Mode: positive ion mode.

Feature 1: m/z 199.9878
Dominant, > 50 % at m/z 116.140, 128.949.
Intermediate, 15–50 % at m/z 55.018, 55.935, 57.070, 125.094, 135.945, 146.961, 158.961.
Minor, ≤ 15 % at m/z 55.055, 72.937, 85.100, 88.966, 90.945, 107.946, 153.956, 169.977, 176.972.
Likely inorganic or metal-containing ion. Confidence 0.80. It comes off at 691 s.

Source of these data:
Organism: Caenorhabditis elegans
Acquired on: Q Exactive HF
Preparation in this study: Methanol extraction of lyophilized worm pellets or spent medium; Vanquish UHPLC, Hypersil GOLD C18, water-acetonitrile with 0.1% formic acid; Q Exactive HF, positive mode, MS2 acquisition.
Method: positive ion mode
Genotype: cest-33 mutant
Material: worm body (endo-metabolome)
Data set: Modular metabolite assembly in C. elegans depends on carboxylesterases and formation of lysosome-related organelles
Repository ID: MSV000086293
